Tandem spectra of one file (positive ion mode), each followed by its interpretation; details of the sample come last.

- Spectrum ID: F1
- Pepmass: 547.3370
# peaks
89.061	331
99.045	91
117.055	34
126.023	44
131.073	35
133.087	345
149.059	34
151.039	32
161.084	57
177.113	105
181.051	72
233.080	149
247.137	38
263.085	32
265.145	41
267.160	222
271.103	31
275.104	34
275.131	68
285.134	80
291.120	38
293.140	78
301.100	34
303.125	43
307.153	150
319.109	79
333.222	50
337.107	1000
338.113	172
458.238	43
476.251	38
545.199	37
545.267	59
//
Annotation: Ion formula C24H51O13+; adduct and structure open. Much of the strong signal is not assigned to this ion. Observed at 3.4 min.

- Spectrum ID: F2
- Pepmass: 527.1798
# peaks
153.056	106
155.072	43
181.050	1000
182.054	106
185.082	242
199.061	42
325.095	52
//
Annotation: [M+H]+ of C24H30O13; a weak lead is COc1cc(C(=O)OCC2OC(Oc3cc(OC)c(OC)c(OC)c3)C(O)C(O)C2O)cc(OC)c1O or something close to it. (p = 0.53). Observed at 3.8 min.
Annotated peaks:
- 153.056 C8H9O3+
- 155.072 C8H11O3+
- 181.050 C9H9O4+
- 185.082 C9H13O4+
- 199.061 C9H11O5+
- 325.095 C15H17O8+
Structure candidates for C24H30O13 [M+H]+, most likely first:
- COc1cc(C(=O)OCC2OC(Oc3cc(OC)c(OC)c(OC)c3)C(O)C(O)C2O)cc(OC)c1O: 12%
- COc1cc(OC)c(OC2OC(COC(=O)c3cc(OC)c(O)c(OC)c3)C(O)C(O)C2O)c(OC)c1 (in silico): 4%
- none of these: 84%

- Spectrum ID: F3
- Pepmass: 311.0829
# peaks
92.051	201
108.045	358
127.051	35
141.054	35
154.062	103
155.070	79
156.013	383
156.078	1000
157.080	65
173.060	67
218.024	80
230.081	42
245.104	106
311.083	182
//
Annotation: Likely Sulfadimethoxine, COc1cc(NS(=O)(=O)c2ccc(N)cc2)nc(OC)n1 (C12H14N4O4S, [M+H]+). (p = 0.79). Observed at 3.9 min.
Annotated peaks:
- 92.051 C6H6N+ (*c1ccc(N)cc1)
- 108.045 C6H6NO+
- 154.062 C6H8N3O2+ (*Nc1cc(OC)nc(OC)n1)
- 155.070 C8H11O3+
- 156.013 C6H6NO2S+ (*S(=O)(=O)c1ccc(N)cc1)
- 156.078 C6H10N3O2+ (*Nc1cc(OC)nc(OC)n1)
- 218.024 C6H8N3O4S+ (*S(=O)(=O)Nc1cc(OC)nc(OC)n1)
- 245.104 C12H13N4O2+
- 311.083 C12H15N4O4S+ precursor
Structure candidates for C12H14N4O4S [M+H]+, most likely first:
- Sulfadimethoxine, COc1cc(NS(=O)(=O)c2ccc(N)cc2)nc(OC)n1: 79%
- sulphamoprine, COc1cc(OC)nc(NS(=O)(=O)c2ccc(N)cc2)n1: 9%
- Sulfadoxine, COc1ncnc(NS(=O)(=O)c2ccc(N)cc2)c1OC: 5%
- none of these: 7%

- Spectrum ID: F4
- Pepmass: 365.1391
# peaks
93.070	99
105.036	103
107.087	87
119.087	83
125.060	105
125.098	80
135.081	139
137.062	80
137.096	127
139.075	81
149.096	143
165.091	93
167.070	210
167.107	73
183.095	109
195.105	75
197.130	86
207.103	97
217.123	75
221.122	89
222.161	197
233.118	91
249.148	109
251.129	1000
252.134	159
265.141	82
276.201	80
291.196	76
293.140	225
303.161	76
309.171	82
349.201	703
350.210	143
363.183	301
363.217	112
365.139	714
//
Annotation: C20H22NaO5+; most likely C20H22O5 as [M+Na]+. No structure assigned. Another ion of the same compound would help confirm this. (p = 0.81). Observed at 3.8 min.
Annotated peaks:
- 93.070 C7H9+
- 105.036 C7H5O+
- 107.087 C8H11+
- 119.087 C9H11+
- 125.060 C7H9O2+
- 125.098 C8H13O+
- 135.081 C9H11O+
- 165.091 C10H13O2+
- 167.070 C9H11O3+
- 167.107 C10H15O2+
- 207.103 C12H15O3+
- 293.140 C16H21O5+
- 365.139 C20H22NaO5+ precursor

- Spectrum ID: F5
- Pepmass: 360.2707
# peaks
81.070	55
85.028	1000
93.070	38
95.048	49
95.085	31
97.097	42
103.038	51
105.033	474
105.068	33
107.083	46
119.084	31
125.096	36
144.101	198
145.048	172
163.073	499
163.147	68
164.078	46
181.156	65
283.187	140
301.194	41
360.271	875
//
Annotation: C19H38NO5+; most likely C19H37NO5 as [M+H]+. No structure assigned. (p = 0.88). Observed at 5.0 min.
Annotated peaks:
- 81.070 C6H9+
- 85.028 C4H5O2+
- 95.048 C6H7O+
- 103.038 C4H7O3+
- 105.033 C7H5O+
- 144.101 C7H14NO2+
- 145.048 C6H9O4+
- 163.147 C12H19+

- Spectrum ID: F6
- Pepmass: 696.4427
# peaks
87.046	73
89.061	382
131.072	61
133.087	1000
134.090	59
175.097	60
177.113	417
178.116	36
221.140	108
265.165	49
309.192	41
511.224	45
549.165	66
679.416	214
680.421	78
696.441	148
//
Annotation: Tentatively HO-PEG15-OH, OCCOCCOCCOCCOCCOCCOCCOCCOCCOCCOCCOCCOCCOCCOCCO (C30H62O16, [M+NH4]+). A better scan would help confirm this. (p = 0.56). Observed at 3.5 min.
Annotated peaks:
- 87.046 C4H7O2+
- 89.061 C4H9O2+
- 131.072 C6H11O3+
- 133.087 C6H13O3+
- 175.097 C8H15O4+
- 177.113 C8H17O4+
- 221.140 C10H21O5+
- 265.165 C12H25O6+
- 309.192 C14H29O7+
- 511.224 C18H39O16+
- 679.416 C30H63O16+
- 696.441 C30H66NO16+ precursor
Structure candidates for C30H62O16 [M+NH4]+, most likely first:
- HO-PEG15-OH, OCCOCCOCCOCCOCCOCCOCCOCCOCCOCCOCCOCCOCCOCCOCCO: 56%
- none of these: 44%

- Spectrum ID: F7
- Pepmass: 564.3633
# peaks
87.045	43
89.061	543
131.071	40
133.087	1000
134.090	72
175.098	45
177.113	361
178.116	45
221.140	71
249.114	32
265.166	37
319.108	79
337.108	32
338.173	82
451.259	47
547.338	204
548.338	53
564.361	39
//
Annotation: Tentatively dodecaethylene glycol, OCCOCCOCCOCCOCCOCCOCCOCCOCCOCCOCCOCCO (C24H50O13, [M+NH4]+). A better scan would help confirm this. (p = 0.54). Observed at 3.3 min.
Annotated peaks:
- 87.045 C4H7O2+
- 89.061 C4H9O2+
- 131.071 C6H11O3+
- 133.087 C6H13O3+
- 175.098 C8H15O4+
- 177.113 C8H17O4+
- 221.140 C10H21O5+
- 451.259 C21H39O10+
- 547.338 C24H51O13+
- 564.361 C24H54NO13+ precursor
Structure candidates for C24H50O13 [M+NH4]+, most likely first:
- dodecaethylene glycol, OCCOCCOCCOCCOCCOCCOCCOCCOCCOCCOCCOCCO: 54%
- none of these: 46%

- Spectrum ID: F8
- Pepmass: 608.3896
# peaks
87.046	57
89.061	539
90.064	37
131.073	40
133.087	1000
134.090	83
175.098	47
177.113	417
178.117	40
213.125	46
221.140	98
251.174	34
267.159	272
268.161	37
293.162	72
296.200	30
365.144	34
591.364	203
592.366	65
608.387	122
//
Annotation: Likely HO-PEG13-OH, OCCOCCOCCOCCOCCOCCOCCOCCOCCOCCOCCOCCOCCO (C26H54O14, [M+NH4]+). (p = 0.71). Observed at 3.4 min.
Annotated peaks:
- 87.046 C4H7O2+
- 89.061 C4H9O2+ (*CCOCCO)
- 133.087 C6H13O3+ (*CCOCCOCCO)
- 175.098 C8H15O4+
- 177.113 C8H17O4+ (*CCOCCOCCOCCO)
- 221.140 C10H21O5+ (*CCOCCOCCOCCOCCO)
- 267.159 C15H23O4+
- 293.162 C13H25O7+
- 591.364 C26H55O14+
- 608.387 C26H58NO14+ precursor
Structure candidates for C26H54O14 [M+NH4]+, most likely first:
- HO-PEG13-OH, OCCOCCOCCOCCOCCOCCOCCOCCOCCOCCOCCOCCOCCO: 71%
- none of these: 29%

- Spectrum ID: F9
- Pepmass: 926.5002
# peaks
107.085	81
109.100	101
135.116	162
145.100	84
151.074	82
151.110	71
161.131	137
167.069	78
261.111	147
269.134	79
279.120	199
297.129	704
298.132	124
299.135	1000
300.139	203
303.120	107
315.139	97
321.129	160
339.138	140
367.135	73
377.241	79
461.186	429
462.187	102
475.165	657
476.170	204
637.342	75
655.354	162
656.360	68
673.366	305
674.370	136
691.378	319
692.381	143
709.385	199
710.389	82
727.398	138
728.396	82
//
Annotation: Tentatively Nystatin, CC1C=CC=CCCC=CC=CC=CC=CC(OC2OC(C)C(O)C(N)C2O)CC2OC(O)(CC(O)C(O)CCC(O)CC(O)CC(O)CC(=O)OC(C)C(C)C1O)CC(O)C2C(=O)O (C47H75NO17, [M+H]+). (p = 0.58). Observed at 4.8 min.
Annotated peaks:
- 107.085 C8H11+
- 109.100 C8H13+
- 135.116 C10H15+
- 151.074 C9H11O2+
- 167.069 C9H11O3+
- 261.111 C15H17O4+
- 269.134 C21H17+
- 297.129 C22H17O+
- 299.135 C11H23O9+
- 315.139 C22H19O2+
- 321.129 C24H17O+
- 339.138 C24H19O2+
- 367.135 C25H19O3+
- 637.342 C30H53O14+
- 655.354 C30H55O15+
- 656.360 C33H54NO12+
- 709.385 C37H57O13+
- 727.398 C37H59O14+
Structure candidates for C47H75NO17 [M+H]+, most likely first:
- Nystatin, CC1C=CC=CCCC=CC=CC=CC=CC(OC2OC(C)C(O)C(N)C2O)CC2OC(O)(CC(O)C(O)CCC(O)CC(O)CC(O)CC(=O)OC(C)C(C)C1O)CC(O)C2C(=O)O: 58%
- none of these: 42%

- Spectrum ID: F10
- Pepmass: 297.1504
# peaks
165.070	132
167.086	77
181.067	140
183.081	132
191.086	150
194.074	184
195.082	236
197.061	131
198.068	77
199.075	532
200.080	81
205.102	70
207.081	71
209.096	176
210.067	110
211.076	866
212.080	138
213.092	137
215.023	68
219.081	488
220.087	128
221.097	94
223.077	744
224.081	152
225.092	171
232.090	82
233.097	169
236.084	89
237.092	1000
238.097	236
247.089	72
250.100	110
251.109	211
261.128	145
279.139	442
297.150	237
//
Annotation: Reads as metal adduct ion. (p = 0.77). Observed at 3.8 min.

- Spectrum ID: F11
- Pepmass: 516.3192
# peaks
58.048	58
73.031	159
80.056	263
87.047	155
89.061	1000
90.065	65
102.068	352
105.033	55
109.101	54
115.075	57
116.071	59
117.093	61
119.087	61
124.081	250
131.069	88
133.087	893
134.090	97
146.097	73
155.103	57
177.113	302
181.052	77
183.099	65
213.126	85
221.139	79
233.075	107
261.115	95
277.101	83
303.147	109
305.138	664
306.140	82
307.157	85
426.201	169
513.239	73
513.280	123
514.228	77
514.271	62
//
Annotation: Best ion formula, uncertain: C26H46NO9+. A better scan would help confirm this. (p = 0.72). Observed at 4.0 min.
Annotated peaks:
- 89.061 C4H9O2+
- 105.033 C7H5O+
- 109.101 C8H13+
- 115.075 C6H11O2+
- 116.071 C5H10NO2+
- 119.087 C9H11+
- 131.069 C6H11O3+
- 133.087 C6H13O3+
- 146.097 C10H12N+
- 177.113 C8H17O4+
- 181.052 C9H9O4+
- 213.126 C15H17O+
- 221.139 C10H21O5+
- 261.115 C15H17O4+
- 303.147 C14H23O7+

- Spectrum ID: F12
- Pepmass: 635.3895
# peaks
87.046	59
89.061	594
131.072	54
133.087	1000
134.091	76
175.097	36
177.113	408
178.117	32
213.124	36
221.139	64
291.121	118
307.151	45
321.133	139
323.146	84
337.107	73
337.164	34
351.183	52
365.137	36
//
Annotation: Likely HO-PEG14-OH, OCCOCCOCCOCCOCCOCCOCCOCCOCCOCCOCCOCCOCCOCCO (C28H58O15, [M+H]+). (p = 0.79). Observed at 3.5 min.
Annotated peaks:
- 87.046 C4H7O2+
- 89.061 C4H9O2+ (*CCOCCO)
- 131.072 C6H11O3+
- 133.087 C6H13O3+ (*CCOCCOCCO)
- 177.113 C8H17O4+ (*CCOCCOCCOCCO)
- 221.139 C10H21O5+ (*CCOCCOCCOCCOCCO)
- 291.121 C16H19O5+
- 321.133 C17H21O6+
Structure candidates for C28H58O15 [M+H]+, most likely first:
- HO-PEG14-OH, OCCOCCOCCOCCOCCOCCOCCOCCOCCOCCOCCOCCOCCOCCO: 79%
- none of these: 21%

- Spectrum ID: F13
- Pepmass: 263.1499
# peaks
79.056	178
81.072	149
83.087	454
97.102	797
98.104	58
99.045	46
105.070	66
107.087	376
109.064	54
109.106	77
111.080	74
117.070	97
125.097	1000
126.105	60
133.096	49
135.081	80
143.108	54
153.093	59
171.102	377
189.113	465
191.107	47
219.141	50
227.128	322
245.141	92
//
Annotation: Probably MG 9:1;O2, C12H22O6, as [M+H]+. A better scan would help confirm this. (p = 0.72). Observed at 3.5 min.
Annotated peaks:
- 79.056 C6H7+
- 81.072 C6H9+
- 83.087 C6H11+
- 97.102 C7H13+
- 99.045 C5H7O2+
- 105.070 C8H9+
- 107.087 C8H11+
- 109.064 C7H9O+
- 111.080 C7H11O+
- 117.070 C9H9+
- 125.097 C8H13O+
- 135.081 C9H11O+
- 143.108 C8H15O2+
- 171.102 C9H15O3+
- 189.113 C9H17O4+
- 191.107 C12H15O2+
- 227.128 C12H19O4+
- 245.141 C12H21O5+

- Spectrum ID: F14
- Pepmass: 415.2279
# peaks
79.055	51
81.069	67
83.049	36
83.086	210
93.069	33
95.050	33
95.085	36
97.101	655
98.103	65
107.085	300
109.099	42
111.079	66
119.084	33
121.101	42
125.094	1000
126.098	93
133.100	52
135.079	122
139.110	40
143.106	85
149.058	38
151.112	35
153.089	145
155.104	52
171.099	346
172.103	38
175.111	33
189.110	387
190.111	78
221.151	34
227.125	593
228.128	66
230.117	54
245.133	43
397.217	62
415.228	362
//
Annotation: Ion formula C21H35O8+; adduct and structure open. Much of the strong signal is not assigned to this ion. Observed at 4.9 min.

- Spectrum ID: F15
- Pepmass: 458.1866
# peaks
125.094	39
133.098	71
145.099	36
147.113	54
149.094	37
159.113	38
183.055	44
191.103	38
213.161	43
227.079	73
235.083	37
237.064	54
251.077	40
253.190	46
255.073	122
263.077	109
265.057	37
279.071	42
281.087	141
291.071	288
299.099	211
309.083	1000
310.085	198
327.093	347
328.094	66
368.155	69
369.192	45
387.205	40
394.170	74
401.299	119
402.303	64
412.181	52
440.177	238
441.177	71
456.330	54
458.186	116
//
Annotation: Best ion formula, uncertain: C24H28NO8+. (p = 0.70). Observed at 4.7 min.
Annotated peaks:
- 251.077 C9H15O8+
- 263.077 C10H15O8+
- 394.170 C23H24NO5+
- 412.181 C23H26NO6+
- 458.186 C24H28NO8+ precursor
Structure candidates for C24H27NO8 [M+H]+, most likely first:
- medermycin, CC1OC2CC(=O)OC2C2=C1C(=O)c1c(ccc(C3CC(N(C)C)C(O)C(C)O3)c1O)C2=O: 19%
- none of these: 81%

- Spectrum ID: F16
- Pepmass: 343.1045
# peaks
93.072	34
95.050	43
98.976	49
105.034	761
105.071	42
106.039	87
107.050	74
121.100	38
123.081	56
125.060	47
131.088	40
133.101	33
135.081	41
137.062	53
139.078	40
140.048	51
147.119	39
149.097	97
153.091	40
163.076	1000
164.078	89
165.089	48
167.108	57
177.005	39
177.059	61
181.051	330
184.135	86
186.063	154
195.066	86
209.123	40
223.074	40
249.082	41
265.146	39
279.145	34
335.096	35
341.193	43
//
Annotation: [M+H-H2O]+ of C15H20O10; a weak lead is COc1cc(C(=O)OCC2OC(O)C(O)C(O)C2O)cc(OC)c1O or something close to it. A better scan would help confirm this. (p = 0.50). Observed at 3.8 min.
Annotated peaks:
- 95.050 C6H7O+
- 105.034 C7H5O+
- 105.071 C8H9+
- 107.050 C7H7O+
- 123.081 C8H11O+
- 125.060 C7H9O2+
- 135.081 C9H11O+
- 149.097 C10H13O+
- 153.091 C9H13O2+
- 163.076 C10H11O2+
- 167.108 C10H15O2+
- 181.051 C9H9O4+
- 195.066 C10H11O4+
Structure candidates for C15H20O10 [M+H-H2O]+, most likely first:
- COc1cc(C(=O)OCC2OC(O)C(O)C(O)C2O)cc(OC)c1O: 24%
- Benzoic acid + 1O, 2MeO, O-Hex, COc1cc(C(=O)OC2OC(CO)C(O)C(O)C2O)cc(OC)c1O: 7%
- COc1cc(C(=O)OC2C(O)OC(CO)C(O)C2O)cc(OC)c1O: 4%
- COc1cc(C(=O)OC2C(O)C(O)OC(CO)C2O)cc(OC)c1O (in silico): 3%
- none of these: 62%

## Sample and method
Source: Homo sapiens
MS platform: maXis
Preparation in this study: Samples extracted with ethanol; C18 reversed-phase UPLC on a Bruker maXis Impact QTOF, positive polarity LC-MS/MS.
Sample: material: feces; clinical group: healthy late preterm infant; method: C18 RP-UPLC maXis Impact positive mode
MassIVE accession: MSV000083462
